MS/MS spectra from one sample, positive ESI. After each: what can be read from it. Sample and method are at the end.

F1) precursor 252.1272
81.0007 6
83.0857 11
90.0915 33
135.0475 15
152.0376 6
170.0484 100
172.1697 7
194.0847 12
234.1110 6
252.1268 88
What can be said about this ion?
Ranked ion formulas (unconfirmed): C10H22NO4S+ (73% of fragment height). If right, neutral C10H21NO4S, [M+H]+. Under C10H22NO4S+: assigned ions: 194.0847 C7H16NO3S+, 172.1697 C10H22NO+, 170.0484 C4H12NO4S+, 152.0376 C4H10NO3S+, 135.0475 C5H11O2S+, 90.0915 C4H12NO+, 83.0857 C6H11+, 81.0007 CH5O2S+. RT 101 s.

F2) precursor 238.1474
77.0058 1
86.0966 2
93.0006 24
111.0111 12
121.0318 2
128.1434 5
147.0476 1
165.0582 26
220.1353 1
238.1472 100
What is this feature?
Likely calcium adduct ion: CaC12H24NO+. RT 71 s.

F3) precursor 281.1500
81.0700 2 C6H9+
105.0699 3 C8H9+ loss of C6H12N2O4
107.0490 3 C7H7O+ loss of C7H14N2O3
130.0503 5 C5H8NO3+ loss of C9H13NO
175.1116 2 C12H15O+ loss of C2H6N2O3
203.1069 2 C13H15O2+ loss of CH6N2O2
245.1297 22 C14H17N2O2+ loss of 2 H2O
263.1030 4
263.1389 19 C14H19N2O3+ loss of H2O
281.1500 100 C14H21N2O4+ precursor
Best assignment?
Ion formula probably C14H21N2O4+. RT 120 s.

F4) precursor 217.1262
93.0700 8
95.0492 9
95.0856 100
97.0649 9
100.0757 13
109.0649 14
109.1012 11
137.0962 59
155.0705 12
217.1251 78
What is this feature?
Small ions: 109.1012 C8H13+, 97.0649 C6H9O+, 95.0856 C7H11+. RT 69 s.

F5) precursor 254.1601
81.0702 24 C6H9+ loss of C4H15NO6
87.0442 54 C4H7O2+ loss of C6H17NO4
103.0391 33 C4H7O3+ loss of C6H17NO3
163.0968 76 C7H15O4+ loss of C3H9NO2
172.0444 32
192.1154 46
208.0978 30
209.1030 100 C8H17O6+ loss of C2H7N
219.1022 32
237.1133 31
What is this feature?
Likely formula C10H20O6 ([M+NH4]+, ion C10H24NO6+). A better scan would help confirm this. RT 100 s.

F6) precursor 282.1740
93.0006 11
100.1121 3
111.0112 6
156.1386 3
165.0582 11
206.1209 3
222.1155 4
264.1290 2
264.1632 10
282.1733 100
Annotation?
Ranked ion formulas (unconfirmed): C12H28NO4S+ (88% of fragment height). If right, neutral C12H27NO4S, [M+H]+. Under C12H28NO4S+: assigned ions: 264.1632 C12H26NO3S+, 222.1155 C9H20NO3S+, 206.1209 C9H20NO2S+, 165.0582 C6H13O3S+, 156.1386 C9H18NO+, 111.0112 C2H7O3S+, 100.1121 C6H14N+, 93.0006 C2H5O2S+. Neutral losses: H2O to 264.1632. RT 72 s.

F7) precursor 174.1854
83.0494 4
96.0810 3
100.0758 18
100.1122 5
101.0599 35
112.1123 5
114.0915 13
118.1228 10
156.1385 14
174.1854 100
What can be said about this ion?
Likely formula C10H23NO ([M+H]+, ion C10H24NO+). RT 109 s.

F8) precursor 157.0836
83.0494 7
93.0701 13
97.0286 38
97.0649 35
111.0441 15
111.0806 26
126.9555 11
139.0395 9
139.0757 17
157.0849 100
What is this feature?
Ion formula probably C6H14NaO3+. Another ion of the same compound would help confirm this. RT 124 s.

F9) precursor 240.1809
89.0610 42
107.0705 4
133.0861 26
151.0965 5 C6H15O4+ loss of C4H11NO
177.1126 6 C8H17O4+ loss of C2H9NO
195.1230 100 C8H19O5+ loss of C2H7N
222.1490 2
Best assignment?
[M+NH4]+ of C10H22O5, probably 3,6,9,12-Tetraoxatetradecan-1-ol, CCOCCOCCOCCOCCO. Class: Organooxygen compounds. RT 95 s.
Possible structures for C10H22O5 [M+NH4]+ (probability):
3,6,9,12-Tetraoxatetradecan-1-ol, CCOCCOCCOCCOCCO (0.72)
not listed (0.28)

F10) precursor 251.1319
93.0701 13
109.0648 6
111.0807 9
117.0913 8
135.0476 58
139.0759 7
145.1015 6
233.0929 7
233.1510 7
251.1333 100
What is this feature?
Small ions: 145.1015 C11H13+, 117.0913 C6H13O2+, 93.0701 C7H9+. RT 95 s.

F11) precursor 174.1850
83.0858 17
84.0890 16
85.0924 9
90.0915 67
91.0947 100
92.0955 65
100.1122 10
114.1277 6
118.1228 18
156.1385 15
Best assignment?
Ion formula probably C10H24NO+. A better scan would help confirm this. RT 75 s.

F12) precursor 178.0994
78.0108 11 C2H5ClN+ loss of C6H12O
86.0966 7 C5H12N+ loss of C3H5ClO
88.0219 2
119.0493 3
120.0576 100 C5H11ClN+ loss of C3H6O
136.0758 6
160.0756 2
178.0997 18 C8H17ClNO+ precursor
Annotation?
Ion formula probably C8H17ClNO+. RT 97 s.

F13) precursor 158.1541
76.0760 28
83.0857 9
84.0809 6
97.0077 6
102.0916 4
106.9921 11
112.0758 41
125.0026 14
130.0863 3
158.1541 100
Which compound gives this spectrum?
Likely formula C9H19NO ([M+H]+, ion C9H20NO+). RT 86 s.

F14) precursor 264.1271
84.0446 3 C4H6NO+ loss of C7H16O3S
112.0759 3 C6H10NO+ loss of C5H12O3S
112.1122 4 C7H14N+ loss of C4H8O4S
113.0836 27
126.0915 5 C7H12NO+ loss of C4H10O3S
136.1123 4 C9H14N+ loss of C2H8O4S
154.1228 21 C9H16NO+ loss of C2H6O3S
158.1175 2 C8H16NO2+ loss of C3H6O2S
246.1149 9
264.1262 100 C11H22NO4S+ precursor
What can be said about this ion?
Ion formula probably C11H22NO4S+. A better scan would help confirm this. RT 117 s.

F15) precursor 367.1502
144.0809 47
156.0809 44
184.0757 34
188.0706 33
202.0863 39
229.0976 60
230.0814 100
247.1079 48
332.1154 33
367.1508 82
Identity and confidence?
Ranked ion formulas (unconfirmed): C17H23N2O7+ (78% of fragment height). If right, neutral C17H22N2O7, [M+H]+. Under C17H23N2O7+: main product ions: 247.1079 C13H15N2O3+, 230.0814 C13H12NO3+, 229.0976 C13H13N2O2+, 202.0863 C12H12NO2+, 188.0706 C11H10NO2+, 184.0757 C12H10NO+, 156.0809 C11H10N+, 144.0809 C10H10N+. RT 72 s.

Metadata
Source given for the study: environmental samples
Acquired on: Q Exactive
Study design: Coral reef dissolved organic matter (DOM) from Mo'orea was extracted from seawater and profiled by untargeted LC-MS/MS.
Method: Q Exactive LC-MS/MS, PPL extract
Material: seawater DOM (PPL extract)
Setting: coral reef, Mo'orea
Dataset: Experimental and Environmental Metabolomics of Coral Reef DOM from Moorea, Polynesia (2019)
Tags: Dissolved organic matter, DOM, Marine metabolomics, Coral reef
